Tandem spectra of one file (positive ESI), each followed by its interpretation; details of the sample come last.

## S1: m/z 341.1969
111.0811(100.0) (C7H11O+)|85.0656(26.5) (C5H9O+)|109.0655(14.4) (C7H9O+)|109.1019(13.2) (C8H13+)|123.0810(12.9) (C8H11O+)|95.0864(12.5) (C7H11+)|81.0707(11.1) (C6H9+)|121.1019(10.8) (C9H13+)|305.2489(9.3)|107.0862(8.2) (C8H11+)|137.0965(8.0) (C9H13O+)|123.1175(7.9) (C9H15+)|99.0812(7.7) (C6H11O+)|149.1330(7.6) (C11H17+)|97.0655(7.2) (C6H9O+)|93.0707(7.0) (C7H9+)|113.0604(6.8) (C6H9O2+)|135.1173(5.6) (C10H15+)
Call: Ion C18H29O6+, likely [M+H]+ of C18H28O6; structure open. Confidence 0.74. RT = 16.2 min

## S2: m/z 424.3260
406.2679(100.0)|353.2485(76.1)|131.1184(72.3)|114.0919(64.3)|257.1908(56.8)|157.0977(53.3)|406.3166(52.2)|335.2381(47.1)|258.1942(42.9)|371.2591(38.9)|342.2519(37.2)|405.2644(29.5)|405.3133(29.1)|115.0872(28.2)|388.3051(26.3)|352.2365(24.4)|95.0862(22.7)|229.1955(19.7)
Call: Losses from the precursor: H2O to 406.3166, 2 H2O to 388.3051. By mass alone: 115.0872 C5H11N2O+, 114.0919 C6H12NO+, 95.0862 C7H11+. No confident formula. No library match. RT = 16.2 min

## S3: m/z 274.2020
121.1018(100.0) (C9H13+)|99.0812(69.4) (C6H11O+)|95.0863(43.5) (C7H11+)|85.0656(34.0) (C5H9O+)|197.1548(27.0) (C12H21O2+ loss of C2H7NO2)|139.1129(21.3) (C9H15O+)|109.1018(20.3) (C8H13+)|97.0656(19.3) (C6H9O+)|101.0605(19.3) (C5H9O2+)|93.0708(19.1) (C7H9+)|81.0707(18.7) (C6H9+)|125.0965(17.3) (C8H13O+)|123.0811(16.6) (C8H11O+)|221.1544(15.5) (C14H21O2+ loss of 2 H2O + NH3)|161.1330(13.2) (C12H17+)|83.0863(13.0) (C6H11+)|105.0708(11.6) (C8H9+)|99.0450(11.5) (C5H7O2+)
Call: Ion C14H28NO4+, likely [M+NH4]+ of C14H24O4; structure open. Confidence 0.83. RT = 16.3 min

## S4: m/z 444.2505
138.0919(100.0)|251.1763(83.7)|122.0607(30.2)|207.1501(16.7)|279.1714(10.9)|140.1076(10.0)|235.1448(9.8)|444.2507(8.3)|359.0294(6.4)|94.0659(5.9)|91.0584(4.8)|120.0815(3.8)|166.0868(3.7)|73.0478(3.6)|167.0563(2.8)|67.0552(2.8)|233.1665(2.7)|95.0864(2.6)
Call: By mass alone: 140.1076 C8H14NO+, 122.0607 C7H8NO+, 94.0659 C6H8N+. Formula candidates: C24H34N3O5+ (score 0.49, explains 84%). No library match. RT = 16.3 min

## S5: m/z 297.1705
95.0863(100.0) (C7H11+)|81.0708(81.4) (C6H9+)|109.1019(55.3) (C8H13+)|67.0552(39.6) (C5H7+)|121.1018(35.2) (C9H13+)|123.0811(30.5) (C8H11O+)|123.1174(27.2) (C9H15+)|169.0866(26.5) (C9H13O3+)|279.2315(25.5)|180.1027(25.5)|99.0813(21.6) (C6H11O+)|278.1764(21.6)|279.1806(19.6)|147.1174(18.4) (C11H15+)|135.1173(18.2) (C10H15+)|83.0864(17.7) (C6H11+)|107.0862(16.9) (C8H11+)|161.1331(16.4) (C12H17+)
Call: Ion C16H25O5+, likely [M+H]+ of C16H24O5; structure open. This scan alone may not settle the call. Confidence 0.91. RT = 16.3 min

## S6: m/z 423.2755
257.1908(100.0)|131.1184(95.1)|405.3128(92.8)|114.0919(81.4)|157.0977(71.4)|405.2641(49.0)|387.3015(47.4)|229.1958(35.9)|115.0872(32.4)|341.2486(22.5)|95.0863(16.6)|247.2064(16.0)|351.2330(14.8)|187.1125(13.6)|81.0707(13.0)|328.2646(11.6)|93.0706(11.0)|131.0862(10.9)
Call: Best ion formula, uncertain: C24H39O6+. Another ion of the same compound would help confirm this. Much of the strong signal is not assigned to this ion. RT = 16.3 min

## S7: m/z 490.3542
356.2678(100.0)|149.0968(56.2) (C10H13O+)|427.3231(27.8) (C28H43O3+ loss of CH5NO2)|187.1491(21.0) (C14H19+)|355.2650(18.7) (C24H35O2+)|233.1544(18.0) (C15H21O2+)|173.1332(17.8) (C13H17+)|175.1488(17.8) (C13H19+)|455.3195(16.7) (C29H43O4+ loss of H2O + NH3)|159.1176(16.1) (C12H15+)|409.3125(15.9) (C28H41O2+ loss of CH7NO3)|95.0863(15.2) (C7H11+)|191.1439(13.8) (C13H19O+)|185.1336(13.3) (C14H17+)|107.0862(12.8) (C8H11+)|199.1496(12.6) (C15H19+)|161.1332(12.6) (C12H17+)|353.2487(12.4)
Call: Ion C29H48NO5+, likely [M+NH4]+ of C29H44O5; structure open. Confidence 0.92. RT = 16.3 min

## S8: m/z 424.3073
389.2699(100.0) (C24H37O4+ loss of H2O + NH3)|353.2487(56.4) (C24H33O2+ loss of H9NO3)|335.2381(31.9) (C24H31O+ loss of H11NO4)|371.2595(31.8) (C24H35O3+ loss of 2 H2O + NH3)|343.2643(6.9) (C23H35O2+ loss of CH7NO3)|131.1186(5.9)|257.1910(5.4)|406.2667(5.1)|157.0986(5.0)|189.1283(4.9) (C13H17O+)|114.0920(4.6)|317.2281(4.3)|325.2531(4.2) (C23H33O+ loss of CH9NO4)|159.1174(4.1) (C12H15+)|195.1387(4.1) (C12H19O2+)|175.1125(3.9)|95.0862(3.9)|145.1017(3.5)
Call: Likely CC(CCC(=O)O)C1CCC2C3C(=O)C(O)C4CC(O)CCC4(C)C3CCC12C or a close isomer (C24H38O5, [M+NH4]+). Likely class: Steroids and steroid derivatives. Confidence 0.74. RT = 16.3 min.
Ranked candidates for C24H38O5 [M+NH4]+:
  0.14 CC(CCC(=O)O)C1CCC2C3C(=O)C(O)C4CC(O)CCC4(C)C3CCC12C
  0.86 not listed

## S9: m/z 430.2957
389.2698(100.0) (C24H37O4+ loss of C2H3N)|353.2486(31.4) (C24H33O2+ loss of C2H7NO2)|335.2382(15.7) (C24H31O+ loss of C2H9NO3)|371.2592(15.6) (C24H35O3+ loss of C2H5NO)|159.1174(5.0) (C12H15+)|390.2736(4.9)|147.1174(4.8) (C11H15+)|343.2647(4.2) (C23H35O2+ loss of C3H5NO2)|195.1388(4.0)|135.1174(3.6)|157.1018(3.3)|145.1019(3.3)|207.1388(3.3)|177.1278(3.2)|317.2275(3.2)|95.0863(3.1)|175.1123(2.8)|189.1281(2.8)
Call: Best ion formula, uncertain: C26H40NO4+. Another ion of the same compound would help confirm this. Confidence 0.88. RT = 16.4 min

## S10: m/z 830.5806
389.2698(100.0) (C24H37O4+)|353.2487(42.2) (C24H33O2+)|371.2593(29.2) (C24H35O3+)|335.2382(18.4) (C24H31O+)|343.2644(4.4) (C23H35O2+)|390.2732(3.3)|325.2537(2.8)|195.1389(2.6)|317.2281(2.2)
Call: Tentatively CC(CCC(=O)O)C1CCC2C3C(=O)C(O)C4CC(O)CCC4(C)C3CCC12C or a related isomer (C24H38O5, [2M+NH4]+). Likely class: Steroids and steroid derivatives. Another ion of the same compound would help confirm this. Confidence 0.69. RT = 16.4 min

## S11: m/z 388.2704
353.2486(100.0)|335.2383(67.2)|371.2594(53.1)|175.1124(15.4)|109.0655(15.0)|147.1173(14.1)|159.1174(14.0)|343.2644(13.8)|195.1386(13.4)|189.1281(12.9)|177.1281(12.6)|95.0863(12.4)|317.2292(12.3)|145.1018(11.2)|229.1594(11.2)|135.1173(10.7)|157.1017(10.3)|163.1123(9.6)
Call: The ion is C20H38NO6+. Another ion of the same compound would help confirm this. Much of the strong signal is not assigned to this ion. RT = 16.4 min

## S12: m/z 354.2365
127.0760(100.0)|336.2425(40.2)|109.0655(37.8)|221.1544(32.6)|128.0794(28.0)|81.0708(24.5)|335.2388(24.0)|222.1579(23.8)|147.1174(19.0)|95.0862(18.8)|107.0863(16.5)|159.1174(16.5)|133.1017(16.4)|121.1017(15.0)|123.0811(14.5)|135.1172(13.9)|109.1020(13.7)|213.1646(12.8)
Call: Best ion formula, uncertain: C20H33O5+. What was isolated is the M+1 isotope of that ion. Confidence 0.64. RT = 16.4 min

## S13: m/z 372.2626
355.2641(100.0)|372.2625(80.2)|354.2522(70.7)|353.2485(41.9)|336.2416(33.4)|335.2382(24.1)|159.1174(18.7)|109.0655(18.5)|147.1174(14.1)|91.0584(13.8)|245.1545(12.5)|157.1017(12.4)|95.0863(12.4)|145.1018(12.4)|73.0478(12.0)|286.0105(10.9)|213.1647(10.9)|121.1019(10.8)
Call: The ion is C24H35O3+. What was isolated is the M+1 isotope of that ion. RT = 16.4 min

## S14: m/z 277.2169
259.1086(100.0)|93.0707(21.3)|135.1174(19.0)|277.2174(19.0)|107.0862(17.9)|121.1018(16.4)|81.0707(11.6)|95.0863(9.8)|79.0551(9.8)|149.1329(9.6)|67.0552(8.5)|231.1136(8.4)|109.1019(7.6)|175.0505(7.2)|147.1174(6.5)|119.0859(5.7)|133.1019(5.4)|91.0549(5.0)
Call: The ion is C18H29O2+. RT = 16.5 min

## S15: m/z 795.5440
353.2487(100.0) (C24H33O2+)|371.2595(55.3) (C24H35O3+)|335.2383(32.1) (C24H31O+)|389.2701(18.4) (C24H37O4+)|343.2651(12.1) (C23H35O2+)|317.2273(9.0) (C24H29+)|157.1018(7.0) (C12H13+)|211.1488(6.5) (C16H19+)|159.1171(6.2) (C12H15+)|147.1173(5.7) (C11H15+)|307.2430(5.4) (C23H31+)|95.0863(5.2) (C7H11+)|355.2634(4.9)|195.1387(4.8) (C12H19O2+)|145.1016(4.8) (C11H13+)|135.1174(4.7) (C10H15+)|173.1335(4.2) (C13H17+)|171.1173(4.2) (C13H15+)
Call: Best ion formula, uncertain: C48H75O9+. Another ion of the same compound would help confirm this. Confidence 0.77. RT = 16.5 min

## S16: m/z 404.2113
122.0276(100.0) (C3H8NO2S+)|127.1124(99.2) (C8H15O+)|130.0505(79.2) (C5H8NO3+)|97.0656(70.2) (C6H9O+)|164.0382(56.9) (C5H10NO3S+)|223.1699(52.9) (C14H23O2+)|177.1645(43.7) (C13H21+)|57.0709(27.0) (C4H9+)|118.0327(21.2) (C4H8NOS+)|298.1848(19.4) (C16H28NO2S+)|109.1019(16.7) (C8H13+)|125.0604(15.0) (C7H9O2+)|84.0453(14.3) (C4H6NO+)|146.0277(14.0) (C5H8NO2S+)|113.0604(12.4) (C6H9O2+)|121.1020(12.3) (C9H13+)|205.1590(12.3) (C14H21O+)|76.0224(12.2) (C2H6NS+)
Call: Ion C19H34NO6S+, likely [M+H]+ of C19H33NO6S; structure open. Confidence 0.73. RT = 16.5 min

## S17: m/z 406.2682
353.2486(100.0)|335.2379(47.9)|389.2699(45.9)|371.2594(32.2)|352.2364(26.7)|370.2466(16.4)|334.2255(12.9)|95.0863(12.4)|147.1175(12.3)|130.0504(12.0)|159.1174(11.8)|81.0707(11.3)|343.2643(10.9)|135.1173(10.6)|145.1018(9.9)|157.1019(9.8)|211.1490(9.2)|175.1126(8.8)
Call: Best ion formula, uncertain: C24H37O5+. What was isolated is the M+1 isotope of that ion. RT = 16.5 min

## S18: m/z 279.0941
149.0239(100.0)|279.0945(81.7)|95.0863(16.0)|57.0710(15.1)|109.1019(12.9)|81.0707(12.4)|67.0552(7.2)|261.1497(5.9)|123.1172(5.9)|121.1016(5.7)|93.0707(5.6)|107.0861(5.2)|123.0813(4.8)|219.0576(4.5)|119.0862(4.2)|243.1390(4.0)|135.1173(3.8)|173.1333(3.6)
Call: By mass alone: 95.0863 C7H11+, 93.0707 C7H9+, 81.0707 C6H9+, 67.0552 C5H7+. No confident formula. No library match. RT = 16.5 min

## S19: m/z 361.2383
109.0654(100.0) (C7H9O+)|110.0687(48.4)|95.0862(40.8) (C7H11+)|111.0810(40.5) (C7H11O+)|81.0707(38.7) (C6H9+)|121.1016(29.9) (C9H13+)|93.0706(26.3) (C7H9+)|109.1017(25.1) (C8H13+)|325.2173(24.8) (C22H29O2+ loss of 2 H2O)|95.0498(23.1) (C6H7O+)|107.0862(19.1) (C8H11+)|133.1017(19.1) (C10H13+)|306.2519(19.0)|85.0655(18.9) (C5H9O+)|119.0861(18.8) (C9H11+)|69.0708(18.2) (C5H9+)|122.0276(18.2)|147.1172(15.7) (C11H15+)
Call: Ion C22H33O4+, likely [M+H]+ of C22H32O4; structure open. Confidence 0.84. RT = 16.5 min

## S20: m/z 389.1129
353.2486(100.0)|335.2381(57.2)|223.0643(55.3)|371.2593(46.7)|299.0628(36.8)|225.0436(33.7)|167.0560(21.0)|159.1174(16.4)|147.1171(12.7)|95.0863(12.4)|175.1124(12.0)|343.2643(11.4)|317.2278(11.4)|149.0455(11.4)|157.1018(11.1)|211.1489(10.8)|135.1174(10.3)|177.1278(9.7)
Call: By mass alone: 159.1174 C12H15+, 157.1018 C12H13+, 149.0455 C5H9O5+, 147.1171 C11H15+, 135.1174 C10H15+, 95.0863 C7H11+. No confident formula. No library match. RT = 16.6 min

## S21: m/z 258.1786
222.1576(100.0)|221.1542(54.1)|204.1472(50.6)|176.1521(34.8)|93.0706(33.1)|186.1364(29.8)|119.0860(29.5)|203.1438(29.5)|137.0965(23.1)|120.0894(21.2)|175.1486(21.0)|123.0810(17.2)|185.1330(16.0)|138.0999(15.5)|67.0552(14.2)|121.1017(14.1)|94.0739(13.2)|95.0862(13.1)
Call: Losses from the precursor: 2 H2O to 222.1576, 3 H2O to 204.1472. No confident formula. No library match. RT = 16.6 min

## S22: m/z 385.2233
123.0811(100.0) (C8H11O+)|151.1124(97.0) (C10H15O+)|95.0863(94.4) (C7H11+)|265.1804(89.5) (C16H25O3+)|179.1075(87.6) (C11H15O2+)|203.1440(84.6) (C14H19O+)|221.1546(78.2) (C14H21O2+)|169.0867(68.6) (C9H13O3+)|107.0863(67.0) (C8H11+)|135.1174(63.9) (C10H15+)|137.0965(60.7) (C9H13O+)|133.1017(56.9) (C10H13+)|119.0862(56.4) (C9H11+)|109.1019(55.9) (C8H13+)|81.0707(54.8) (C6H9+)|121.1017(53.2) (C9H13+)|263.1649(52.8) (C16H23O3+)|93.0708(52.6) (C7H9+)
Call: Ion C20H33O7+, likely [M+H]+ of C20H32O7; structure open. Confidence 0.77. RT = 16.6 min

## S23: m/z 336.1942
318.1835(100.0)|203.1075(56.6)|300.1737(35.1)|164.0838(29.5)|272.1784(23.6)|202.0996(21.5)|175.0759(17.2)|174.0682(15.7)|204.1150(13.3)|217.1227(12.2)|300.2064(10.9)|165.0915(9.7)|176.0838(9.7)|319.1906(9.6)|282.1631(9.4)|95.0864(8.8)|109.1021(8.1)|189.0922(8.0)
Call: Reads as calcium adduct ion (CaC13H32N2O5+). Confidence 0.57. RT = 16.6 min

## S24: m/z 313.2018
277.1810(100.0) (C17H25O3+ loss of 2 H2O)|277.2172(86.2)|137.0602(70.6) (C8H9O2+)|295.2277(68.8)|99.0812(41.7) (C6H11O+)|141.1279(41.6) (C9H17O+)|95.0863(35.5) (C7H11+)|109.1018(34.2) (C8H13+)|135.1174(31.8) (C10H15+)|195.1389(31.7) (C12H19O2+)|121.1019(31.6) (C9H13+)|81.0707(31.5) (C6H9+)|231.1750(29.2) (C16H23O+ loss of CH6O4)|107.0861(27.9) (C8H11+)|133.1016(27.9) (C10H13+)|249.1857(27.7) (C16H25O2+ loss of CH2O2 + H2O)|123.0810(27.1) (C8H11O+)|169.1228(26.8) (C10H17O2+)
Call: Ion C17H29O5+, likely [M+H]+ of C17H28O5; structure open. Confidence 0.78. RT = 16.7 min

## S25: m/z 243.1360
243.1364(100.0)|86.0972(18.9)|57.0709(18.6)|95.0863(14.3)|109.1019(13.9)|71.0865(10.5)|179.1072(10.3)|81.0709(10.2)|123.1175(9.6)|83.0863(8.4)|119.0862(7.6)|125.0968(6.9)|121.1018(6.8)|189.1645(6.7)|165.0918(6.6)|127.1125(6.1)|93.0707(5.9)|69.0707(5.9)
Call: By mass alone: 127.1125 C8H15O+, 125.0968 C8H13O+, 123.1175 C9H15+, 121.1018 C9H13+, 119.0862 C9H11+, 109.1019 C8H13+, 95.0863 C7H11+, 93.0707 C7H9+, 86.0972 C5H12N+, 83.0863 C6H11+, 81.0709 C6H9+, 71.0865 C5H11+, 69.0707 C5H9+, 57.0709 C4H9+. No confident formula. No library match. RT = 16.7 min

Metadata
Source: Mus musculus
MS platform: Q-Exactive
Study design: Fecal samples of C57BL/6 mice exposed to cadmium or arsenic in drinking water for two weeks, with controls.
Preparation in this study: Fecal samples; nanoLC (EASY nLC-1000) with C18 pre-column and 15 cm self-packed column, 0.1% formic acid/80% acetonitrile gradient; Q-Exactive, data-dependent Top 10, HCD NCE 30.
Method: nanoLC Q-Exactive positive DDA
Material: feces
Medium: drinking water
Strain: C57BL/6
Time: 2 weeks exposure
Study: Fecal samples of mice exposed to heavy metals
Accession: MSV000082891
